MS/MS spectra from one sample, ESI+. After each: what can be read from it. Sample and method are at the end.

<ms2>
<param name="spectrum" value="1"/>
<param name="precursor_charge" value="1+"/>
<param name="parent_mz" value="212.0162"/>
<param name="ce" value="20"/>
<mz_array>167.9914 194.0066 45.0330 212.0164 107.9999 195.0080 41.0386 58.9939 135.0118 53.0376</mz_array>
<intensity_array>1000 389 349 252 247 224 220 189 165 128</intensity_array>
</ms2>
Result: Tentatively 2-(1,3-benzothiazol-2-ylsulfanyl)ethanol, OCCSc1nc2ccccc2s1 (C9H9NOS2, [M+H]+). Estimated probability 0.61. Elutes at 10.6 min.
Fragment ions: m/z 41.0386 C3H5+ | m/z 45.0330 C2H5O+ | m/z 53.0376 C4H5+ | m/z 58.9939 C2H3S+ | m/z 167.9914 C7H6NS2+ (C2H4O lost) | m/z 194.0066 C9H8NS2+ (H2O lost) | m/z 212.0164 C9H10NOS2+ (precursor)
Chance of each structure for C9H9NOS2 [M+H]+: 2-(1,3-benzothiazol-2-ylsulfanyl)ethanol, OCCSc1nc2ccccc2s1, p=0.61 | none of these, p=0.39

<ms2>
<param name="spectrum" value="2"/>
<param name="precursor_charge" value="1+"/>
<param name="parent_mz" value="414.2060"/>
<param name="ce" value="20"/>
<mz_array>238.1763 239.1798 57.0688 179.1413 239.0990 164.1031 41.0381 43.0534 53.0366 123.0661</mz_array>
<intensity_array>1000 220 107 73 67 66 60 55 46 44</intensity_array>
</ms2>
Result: Mass differences fit C6H8O6 to 238.1763. By mass alone: 57.0688 C4H9+, 43.0534 C3H7+, 41.0381 C3H5+. Formula: undetermined. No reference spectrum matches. Elutes at 10.6 min.

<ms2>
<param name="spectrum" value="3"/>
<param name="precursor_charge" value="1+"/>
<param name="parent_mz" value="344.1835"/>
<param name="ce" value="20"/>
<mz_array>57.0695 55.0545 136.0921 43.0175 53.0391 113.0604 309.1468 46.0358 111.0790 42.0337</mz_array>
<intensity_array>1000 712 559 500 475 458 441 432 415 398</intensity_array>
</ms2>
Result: Tentative composition C20H26NO4+. Estimated probability 0.58. Elutes at 10.6 min.
Fragment ions: m/z 42.0337 C2H4N+ | m/z 43.0175 C2H3O+ | m/z 53.0391 C4H5+ | m/z 55.0545 C4H7+ | m/z 57.0695 C4H9+ | m/z 111.0790 C7H11O+ | m/z 113.0604 C6H9O2+ | m/z 309.1468 C20H21O3+ (H2O + NH3 lost)

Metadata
Source: Homo sapiens
Acquired on: Bruker TIMS tof MS
Run details: extract: FASP filtrate; material: urine; factor: Metabolite peak Area; sample source: Urine; chromatography: Reversed phase; Bruker Intensity Solo 1.8 C18-2 (2.1 × 100 mm 1.8 μm 90 Å)
Dataset: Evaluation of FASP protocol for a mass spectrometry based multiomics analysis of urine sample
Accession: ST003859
